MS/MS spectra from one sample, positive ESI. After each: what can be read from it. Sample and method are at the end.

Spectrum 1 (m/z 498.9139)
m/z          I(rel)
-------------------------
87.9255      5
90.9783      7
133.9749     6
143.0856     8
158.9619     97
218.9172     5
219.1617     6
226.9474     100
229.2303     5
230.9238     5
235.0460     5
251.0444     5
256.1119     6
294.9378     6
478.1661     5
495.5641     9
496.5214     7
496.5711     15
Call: Reads as inorganic or metal-containing ion. (p = 0.80). RT = 668 s

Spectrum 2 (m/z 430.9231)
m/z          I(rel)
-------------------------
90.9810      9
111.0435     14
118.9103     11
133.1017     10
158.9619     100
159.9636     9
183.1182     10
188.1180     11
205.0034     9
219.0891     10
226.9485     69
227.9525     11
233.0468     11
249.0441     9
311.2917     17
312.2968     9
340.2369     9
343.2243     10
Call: Reads as inorganic or metal-containing ion. A better scan would help confirm this. (p = 0.75). RT = 634 s

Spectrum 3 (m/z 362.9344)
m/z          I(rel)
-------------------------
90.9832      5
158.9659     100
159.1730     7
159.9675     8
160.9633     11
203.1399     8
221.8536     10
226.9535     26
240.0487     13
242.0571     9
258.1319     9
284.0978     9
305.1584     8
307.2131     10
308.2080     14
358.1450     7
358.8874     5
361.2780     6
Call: Reads as inorganic or metal-containing ion. A better scan would help confirm this. (p = 0.70). RT = 651 s

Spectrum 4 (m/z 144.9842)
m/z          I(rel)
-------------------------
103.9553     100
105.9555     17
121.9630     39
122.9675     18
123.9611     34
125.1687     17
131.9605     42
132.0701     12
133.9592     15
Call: Reads as inorganic or metal-containing ion. (p = 0.80). RT = 590 s

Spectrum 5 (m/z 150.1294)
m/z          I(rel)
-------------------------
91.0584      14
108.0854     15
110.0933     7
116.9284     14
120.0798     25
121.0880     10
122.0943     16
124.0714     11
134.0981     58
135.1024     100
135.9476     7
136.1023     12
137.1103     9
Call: Tentative composition C10H16N+. (p = 0.90). RT = 162 s.
Annotated peaks: 122.0943 = C8H12N+ | 120.0798 = C8H10N+

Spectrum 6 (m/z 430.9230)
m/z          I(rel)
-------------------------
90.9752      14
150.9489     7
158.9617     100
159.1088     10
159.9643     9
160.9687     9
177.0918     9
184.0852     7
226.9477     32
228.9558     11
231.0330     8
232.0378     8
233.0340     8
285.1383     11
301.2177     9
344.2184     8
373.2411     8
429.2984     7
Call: Reads as inorganic or metal-containing ion. A better scan would help confirm this. (p = 0.77). RT = 570 s

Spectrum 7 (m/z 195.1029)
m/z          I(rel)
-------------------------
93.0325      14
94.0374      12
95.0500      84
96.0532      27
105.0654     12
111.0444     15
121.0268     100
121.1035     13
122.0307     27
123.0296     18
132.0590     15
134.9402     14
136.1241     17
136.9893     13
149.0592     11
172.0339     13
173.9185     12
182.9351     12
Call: C11H15O3+; most likely C11H14O3 as [M+H]+. No structure assigned. Much of the strong signal is not assigned to this ion. RT = 340 s

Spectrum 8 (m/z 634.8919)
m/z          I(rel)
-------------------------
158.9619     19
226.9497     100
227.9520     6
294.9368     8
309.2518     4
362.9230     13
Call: Reads as inorganic or metal-containing ion. (p = 0.80). RT = 628 s

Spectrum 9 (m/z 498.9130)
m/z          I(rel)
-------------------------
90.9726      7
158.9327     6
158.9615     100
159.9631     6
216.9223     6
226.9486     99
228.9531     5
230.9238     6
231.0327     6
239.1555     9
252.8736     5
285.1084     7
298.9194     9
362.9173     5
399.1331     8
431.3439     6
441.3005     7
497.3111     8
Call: Reads as inorganic or metal-containing ion. (p = 0.80). RT = 591 s

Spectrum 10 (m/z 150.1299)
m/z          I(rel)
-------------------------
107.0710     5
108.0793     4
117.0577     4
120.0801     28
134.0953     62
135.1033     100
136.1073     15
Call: Tentative composition C10H16N+. (p = 0.90). RT = 393 s.
Annotated peaks: 134.0953 = C9H12N+ | 120.0801 = C8H10N+ | 108.0793 = C7H10N+

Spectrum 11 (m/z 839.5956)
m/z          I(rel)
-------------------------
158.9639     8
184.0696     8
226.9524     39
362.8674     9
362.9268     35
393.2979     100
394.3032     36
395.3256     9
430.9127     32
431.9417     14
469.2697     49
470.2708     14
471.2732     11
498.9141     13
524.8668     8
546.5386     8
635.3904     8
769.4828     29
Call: Tentative composition C46H84N2O9P+. RT = 555 s

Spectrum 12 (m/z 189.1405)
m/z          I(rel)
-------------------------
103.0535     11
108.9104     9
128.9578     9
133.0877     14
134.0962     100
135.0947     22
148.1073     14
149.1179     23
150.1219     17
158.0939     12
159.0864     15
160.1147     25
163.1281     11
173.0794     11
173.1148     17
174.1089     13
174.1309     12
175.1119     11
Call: Tentative composition C12H17N2+. A better scan would help confirm this. Much of the strong signal is not assigned to this ion. RT = 665 s

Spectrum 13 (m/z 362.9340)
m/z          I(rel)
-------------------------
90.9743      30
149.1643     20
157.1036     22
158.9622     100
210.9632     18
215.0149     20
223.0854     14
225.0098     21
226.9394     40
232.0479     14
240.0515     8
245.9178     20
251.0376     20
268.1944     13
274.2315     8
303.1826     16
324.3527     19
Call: Reads as inorganic or metal-containing ion. A better scan would help confirm this. (p = 0.74). RT = 621 s

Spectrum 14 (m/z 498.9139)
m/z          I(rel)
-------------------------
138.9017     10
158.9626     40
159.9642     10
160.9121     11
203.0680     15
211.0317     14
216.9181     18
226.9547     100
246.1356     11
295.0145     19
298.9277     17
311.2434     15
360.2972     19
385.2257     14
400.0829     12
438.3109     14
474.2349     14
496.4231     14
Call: Reads as inorganic or metal-containing ion. A better scan would help confirm this. (p = 0.78). RT = 521 s

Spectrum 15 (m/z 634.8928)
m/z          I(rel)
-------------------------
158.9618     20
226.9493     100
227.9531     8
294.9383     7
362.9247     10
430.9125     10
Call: Reads as inorganic or metal-containing ion. (p = 0.80). RT = 663 s

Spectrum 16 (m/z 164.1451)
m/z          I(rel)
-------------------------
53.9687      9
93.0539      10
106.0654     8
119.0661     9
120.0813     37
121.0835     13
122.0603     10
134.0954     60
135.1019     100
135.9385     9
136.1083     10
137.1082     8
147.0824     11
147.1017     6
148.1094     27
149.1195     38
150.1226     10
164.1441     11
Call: Tentative composition C11H18N+. A better scan would help confirm this. Much of the strong signal is not assigned to this ion. RT = 675 s

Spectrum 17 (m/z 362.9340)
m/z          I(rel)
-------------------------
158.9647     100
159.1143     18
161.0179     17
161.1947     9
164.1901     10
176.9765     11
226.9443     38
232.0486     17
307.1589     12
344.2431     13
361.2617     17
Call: Reads as inorganic or metal-containing ion. A better scan would help confirm this. (p = 0.72). RT = 587 s

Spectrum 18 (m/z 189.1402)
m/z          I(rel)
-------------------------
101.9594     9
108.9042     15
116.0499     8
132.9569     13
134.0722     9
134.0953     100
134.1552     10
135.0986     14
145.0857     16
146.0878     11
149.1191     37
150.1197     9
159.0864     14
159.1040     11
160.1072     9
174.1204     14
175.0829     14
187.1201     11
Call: Tentative composition C12H17N2+. A better scan would help confirm this. (p = 0.84). RT = 615 s.
Annotated peaks: 134.0953 = C9H12N+ | 116.0499 = C8H6N+

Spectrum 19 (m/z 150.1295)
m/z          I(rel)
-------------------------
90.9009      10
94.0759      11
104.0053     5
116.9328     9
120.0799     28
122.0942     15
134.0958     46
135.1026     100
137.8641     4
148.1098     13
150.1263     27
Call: Tentative composition C10H16N+. (p = 0.90). RT = 66 s.
Annotated peaks: 150.1263 = C10H16N+ (precursor) | 134.0958 = C9H12N+ | 122.0942 = C8H12N+ | 120.0799 = C8H10N+

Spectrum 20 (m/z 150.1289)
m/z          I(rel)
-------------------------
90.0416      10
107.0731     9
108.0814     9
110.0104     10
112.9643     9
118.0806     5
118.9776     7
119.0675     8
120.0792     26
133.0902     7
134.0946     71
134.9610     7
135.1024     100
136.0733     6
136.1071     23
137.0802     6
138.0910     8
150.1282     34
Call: Tentative composition C10H16N+. A better scan would help confirm this. (p = 0.80). RT = 194 s.
Annotated peaks: 150.1282 = C10H16N+ (precursor) | 134.0946 = C9H12N+ | 120.0792 = C8H10N+ | 108.0814 = C7H10N+

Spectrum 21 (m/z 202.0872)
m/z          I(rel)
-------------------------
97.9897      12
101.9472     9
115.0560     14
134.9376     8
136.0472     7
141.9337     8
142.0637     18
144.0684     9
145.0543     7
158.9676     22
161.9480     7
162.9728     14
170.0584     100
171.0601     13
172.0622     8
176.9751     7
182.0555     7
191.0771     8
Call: C12H12NO2+; most likely C12H11NO2 as [M+H]+. No structure assigned. A better scan would help confirm this. (p = 0.79). RT = 294 s.
Annotated peaks: 170.0584 = C11H8NO+ | 142.0637 = C10H8N+

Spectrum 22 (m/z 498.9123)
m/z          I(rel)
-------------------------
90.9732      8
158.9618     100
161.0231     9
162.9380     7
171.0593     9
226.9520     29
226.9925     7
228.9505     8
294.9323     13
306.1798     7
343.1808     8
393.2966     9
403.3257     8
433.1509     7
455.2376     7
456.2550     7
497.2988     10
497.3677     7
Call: Reads as inorganic or metal-containing ion. A better scan would help confirm this. (p = 0.56). RT = 556 s

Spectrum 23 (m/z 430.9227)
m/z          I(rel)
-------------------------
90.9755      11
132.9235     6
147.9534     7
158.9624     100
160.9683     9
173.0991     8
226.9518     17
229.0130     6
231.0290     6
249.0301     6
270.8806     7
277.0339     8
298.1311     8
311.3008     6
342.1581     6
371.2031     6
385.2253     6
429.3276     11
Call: Reads as inorganic or metal-containing ion. A better scan would help confirm this. (p = 0.74). RT = 599 s

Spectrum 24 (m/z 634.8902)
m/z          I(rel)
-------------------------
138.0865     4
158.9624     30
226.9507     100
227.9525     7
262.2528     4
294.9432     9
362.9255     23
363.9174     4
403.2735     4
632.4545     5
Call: Reads as inorganic or metal-containing ion. (p = 0.80). RT = 598 s

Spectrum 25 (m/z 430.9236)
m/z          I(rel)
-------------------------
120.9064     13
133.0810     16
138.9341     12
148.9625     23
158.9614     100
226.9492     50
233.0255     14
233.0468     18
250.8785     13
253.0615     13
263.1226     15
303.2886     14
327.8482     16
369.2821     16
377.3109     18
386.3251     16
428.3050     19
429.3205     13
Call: Reads as inorganic or metal-containing ion. A better scan would help confirm this. (p = 0.75). RT = 535 s

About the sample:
Species named by the depositors: Scleractinia
Acquired on: maXis
Preparation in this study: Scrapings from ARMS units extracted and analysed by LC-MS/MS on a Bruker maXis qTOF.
This injection: setting: coral reef with pH gradient, Papua New Guinea; method: maXis qTOF LC-MS; material: ARMS unit scrapings
Dataset: Papua New Guinea pH gradient ARMS
Keywords: marine, coral, ARMS
Accession: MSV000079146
